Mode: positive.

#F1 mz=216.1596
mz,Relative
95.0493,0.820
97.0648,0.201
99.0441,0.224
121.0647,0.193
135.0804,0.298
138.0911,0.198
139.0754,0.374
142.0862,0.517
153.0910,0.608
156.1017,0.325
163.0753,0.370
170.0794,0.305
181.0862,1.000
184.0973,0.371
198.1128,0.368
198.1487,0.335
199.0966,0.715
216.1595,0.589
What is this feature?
Tentative composition C11H22NO3+. Estimated probability 0.90. tR 3.2 min.
Peaks:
95.0493 = C6H7O+
97.0648 = C6H9O+
99.0441 = C5H7O2+
121.0647 = C8H9O+ (loss of C3H13NO2)
135.0804 = C9H11O+ (loss of C2H11NO2)
139.0754 = C8H11O2+ (loss of C3H11NO)
153.0910 = C9H13O2+ (loss of C2H9NO)
156.1017 = C8H14NO2+ (loss of C3H8O)
198.1487 = C11H20NO2+ (loss of H2O)
216.1595 = C11H22NO3+ (precursor)

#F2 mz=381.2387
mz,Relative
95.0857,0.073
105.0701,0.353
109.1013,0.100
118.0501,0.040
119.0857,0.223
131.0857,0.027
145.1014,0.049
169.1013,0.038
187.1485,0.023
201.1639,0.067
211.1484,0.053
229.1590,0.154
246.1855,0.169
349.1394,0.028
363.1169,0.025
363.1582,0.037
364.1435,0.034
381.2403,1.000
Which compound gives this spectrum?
Tentative composition C20H33N2O5+. This ion alone may not settle the call. Estimated probability 0.78. tR 3.5 min.
Peaks:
95.0857 = C7H11+
105.0701 = C8H9+
109.1013 = C8H13+
118.0501 = C4H8NO3+
119.0857 = C9H11+
131.0857 = C10H11+
145.1014 = C11H13+
169.1013 = C13H13+
187.1485 = C14H19+
201.1639 = C15H21+
229.1590 = C16H21O+
246.1855 = C16H24NO+
381.2403 = C20H33N2O5+ (precursor)

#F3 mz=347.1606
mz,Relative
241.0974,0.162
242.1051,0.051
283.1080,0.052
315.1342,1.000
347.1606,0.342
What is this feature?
[M+H]+ of C18H22N2O5; a weak lead is COc1cc(-c2nc3c(n2O)C(=O)CC(C)(C)C3)cc(OC)c1OC or something close to it. Estimated probability 0.52. tR 3.6 min.
Peaks:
241.0974 = C14H13N2O2+
283.1080 = C16H15N2O3+ (loss of C2H8O2)
315.1342 = C17H19N2O4+ (loss of CH4O)
347.1606 = C18H23N2O5+ (precursor)

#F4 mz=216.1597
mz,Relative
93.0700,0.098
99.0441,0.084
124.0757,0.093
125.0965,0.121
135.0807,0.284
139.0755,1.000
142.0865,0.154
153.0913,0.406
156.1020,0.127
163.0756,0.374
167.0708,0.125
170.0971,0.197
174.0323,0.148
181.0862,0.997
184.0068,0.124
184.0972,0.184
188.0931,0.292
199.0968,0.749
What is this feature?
Tentative composition C11H22NO3+. Some main peaks are unassigned, so the spectrum may be mixed. tR 3.8 min.

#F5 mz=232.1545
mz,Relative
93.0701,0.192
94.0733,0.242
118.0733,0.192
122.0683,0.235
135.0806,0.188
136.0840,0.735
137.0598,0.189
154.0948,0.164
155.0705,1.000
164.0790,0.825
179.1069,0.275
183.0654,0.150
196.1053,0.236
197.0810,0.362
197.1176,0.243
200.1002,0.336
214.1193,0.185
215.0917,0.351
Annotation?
Tentative composition C11H22NO4+. Some main peaks are unassigned, so the spectrum may be mixed. tR 4.0 min.

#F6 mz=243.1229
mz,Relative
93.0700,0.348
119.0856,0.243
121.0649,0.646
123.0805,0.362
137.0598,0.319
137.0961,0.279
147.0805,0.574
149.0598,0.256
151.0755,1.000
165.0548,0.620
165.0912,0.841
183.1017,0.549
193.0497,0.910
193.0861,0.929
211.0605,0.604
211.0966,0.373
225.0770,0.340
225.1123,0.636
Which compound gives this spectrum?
Ion C12H19O5+, likely [M+H]+ of C12H18O5; structure open. Estimated probability 0.83. tR 4.1 min.
Peaks:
93.0700 = C7H9+
119.0856 = C9H11+
121.0649 = C8H9O+
123.0805 = C8H11O+
137.0598 = C8H9O2+
137.0961 = C9H13O+
147.0805 = C10H11O+ (loss of C2H8O4)
149.0598 = C9H9O2+ (loss of C3H10O3)
151.0755 = C9H11O2+ (loss of C3H8O3)
165.0548 = C9H9O3+ (loss of C3H10O2)
165.0912 = C10H13O2+ (loss of C2H6O3)
183.1017 = C10H15O3+ (loss of C2H4O2)
193.0861 = C11H13O3+ (loss of CH6O2)
211.0966 = C11H15O4+ (loss of CH4O)
225.1123 = C12H17O4+ (loss of H2O)

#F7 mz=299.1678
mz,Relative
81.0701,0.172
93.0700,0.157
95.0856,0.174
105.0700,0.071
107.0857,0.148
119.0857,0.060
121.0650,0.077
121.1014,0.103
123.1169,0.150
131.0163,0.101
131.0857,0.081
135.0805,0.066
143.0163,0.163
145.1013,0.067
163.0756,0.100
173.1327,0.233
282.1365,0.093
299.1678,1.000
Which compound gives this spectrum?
Tentative composition C16H27O3S+. Estimated probability 0.75. tR 4.2 min.
Peaks:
81.0701 = C6H9+
93.0700 = C7H9+
95.0856 = C7H11+
105.0700 = C8H9+
107.0857 = C8H11+
119.0857 = C9H11+
121.0650 = C8H9O+
121.1014 = C9H13+
123.1169 = C9H15+
131.0163 = C5H7O2S+
131.0857 = C10H11+
135.0805 = C9H11O+
143.0163 = C6H7O2S+
145.1013 = C11H13+
163.0756 = C10H11O2+
173.1327 = C13H17+
299.1678 = C16H27O3S+ (precursor)

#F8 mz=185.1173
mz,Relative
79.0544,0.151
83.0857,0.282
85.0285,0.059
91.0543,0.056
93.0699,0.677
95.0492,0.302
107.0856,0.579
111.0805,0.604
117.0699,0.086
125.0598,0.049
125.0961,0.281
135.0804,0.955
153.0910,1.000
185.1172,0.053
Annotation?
A weak lead: FA 9:2;O methyl ester, C10H16O3, [M+H]+. Estimated probability 0.53. tR 4.3 min.
Peaks:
79.0544 = C6H7+
83.0857 = C6H11+
85.0285 = C4H5O2+
91.0543 = C7H7+ (loss of C3H10O3)
93.0699 = C7H9+ (loss of C3H8O3)
95.0492 = C6H7O+ (loss of C4H10O2)
107.0856 = C8H11+ (loss of C2H6O3)
111.0805 = C7H11O+ (loss of C3H6O2)
117.0699 = C9H9+ (loss of CH8O3)
125.0598 = C7H9O2+ (loss of C3H8O)
125.0961 = C8H13O+ (loss of C2H4O2)
135.0804 = C9H11O+ (loss of CH6O2)
153.0910 = C9H13O2+ (loss of CH4O)
185.1172 = C10H17O3+ (precursor)

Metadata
Source given for the study: Ocean Environmental Samples
MS platform: Q Exactive
Method: Q Exactive LC-MS
Study: 220420 PlumesBlooms EnvMetabOrbi
Keywords: Ocean
